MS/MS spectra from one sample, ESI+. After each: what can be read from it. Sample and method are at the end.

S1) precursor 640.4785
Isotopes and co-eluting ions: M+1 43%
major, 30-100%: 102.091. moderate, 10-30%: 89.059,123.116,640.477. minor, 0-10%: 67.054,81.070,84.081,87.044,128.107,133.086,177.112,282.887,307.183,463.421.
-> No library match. Tentative formulas, best first: C36H66NO8+ (score 0.67, explains 70%). If C36H66NO8+: assigned ions: 123.116 C9H15+, 81.070 C6H9+. It comes off at 571 s. CE 35.

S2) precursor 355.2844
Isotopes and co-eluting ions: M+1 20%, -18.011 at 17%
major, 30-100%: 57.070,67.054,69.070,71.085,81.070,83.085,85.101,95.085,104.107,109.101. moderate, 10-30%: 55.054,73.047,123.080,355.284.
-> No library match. Formula: undetermined. By mass alone: 123.080 C8H11O+, 109.101 C8H13+, 104.107 C5H14NO+, 95.085 C7H11+, 85.101 C6H13+, 83.085 C6H11+, 81.070 C6H9+, 71.085 C5H11+, 69.070 C5H9+, 67.054 C5H7+, 57.070 C4H9+, 55.054 C4H7+. It comes off at 618 s. CE 35.

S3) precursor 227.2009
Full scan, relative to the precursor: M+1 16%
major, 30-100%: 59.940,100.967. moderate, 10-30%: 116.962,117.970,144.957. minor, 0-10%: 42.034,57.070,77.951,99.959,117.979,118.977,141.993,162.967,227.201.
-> Ion formula C14H27O2+; adduct and structure open. Possibly formed in the source. Some main peaks are unassigned, so the spectrum may be mixed. It comes off at 622 s. CE 35.

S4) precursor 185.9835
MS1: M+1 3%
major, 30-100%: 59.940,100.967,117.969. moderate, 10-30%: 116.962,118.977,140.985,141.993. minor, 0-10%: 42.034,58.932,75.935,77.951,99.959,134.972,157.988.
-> Likely inorganic or metal-containing ion. It comes off at 628 s. CE 35.

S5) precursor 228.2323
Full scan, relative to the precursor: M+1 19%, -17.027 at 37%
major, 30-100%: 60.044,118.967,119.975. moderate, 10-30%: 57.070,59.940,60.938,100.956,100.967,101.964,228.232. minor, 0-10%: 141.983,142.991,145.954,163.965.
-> Best ion formula, uncertain: C14H30NO+. This spectrum alone may not be enough to confirm it. Some main peaks are unassigned, so the spectrum may be mixed. It comes off at 633 s. CE 35.

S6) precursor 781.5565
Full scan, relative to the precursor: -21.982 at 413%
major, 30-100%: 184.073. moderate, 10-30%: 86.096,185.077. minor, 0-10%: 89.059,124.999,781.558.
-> [M+H]+ of PC 36:5, C44H78NO8P. The selected precursor is its M+1 isotope peak. It comes off at 636 s. CE 35.

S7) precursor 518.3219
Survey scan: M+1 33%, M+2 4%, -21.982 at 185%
major, 30-100%: 86.096 [C5H12N+],146.982 [C2H5NaO4P+],313.273 [C19H37O3+]. moderate, 10-30%: 71.085 [C5H11+],95.085 [C7H11+],459.247 [C21H41NaO7P+],518.320 [C24H50NNaO7P+ precursor]. minor, 0-10%: 69.070 [C5H9+],71.073,81.070 [C6H9+],83.085 [C6H11+],85.101 [C6H13+],104.107 [C5H14NO+],109.101 [C8H13+].
-> Probably LPC 16:0, C24H50NO7P, as [M+Na]+. It comes off at 662 s. CE 35.

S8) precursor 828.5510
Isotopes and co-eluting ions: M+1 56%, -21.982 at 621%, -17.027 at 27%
major, 30-100%: 86.096 [C5H12N+],89.059,146.981 [C2H5NaO4P+],645.484,769.476 [C43H71NaO8P+],828.548 [C46H80NNaO8P+ precursor]. moderate, 10-30%: 81.070 [C6H9+],91.054 [C7H7+],95.085 [C7H11+],105.070 [C8H9+],109.101 [C8H13+],133.085,184.073,623.503.
-> Ion C46H80NNaO8P+, likely [M+Na]+ of C46H80NO8P; structure open. It comes off at 662 s. CE 35.

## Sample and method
Sample origin: Homo sapiens
Mass spectrometer: Thermo Orbitrap Fusion Lumos Tribrid
Material: bone marrow serum
Method: reversed-phase positive
Time: day 28 after CAR T infusion
Clinical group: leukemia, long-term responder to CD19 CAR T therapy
Treatment: CD19 CAR T cell therapy
Sample: outcome: Long-term responders
Project: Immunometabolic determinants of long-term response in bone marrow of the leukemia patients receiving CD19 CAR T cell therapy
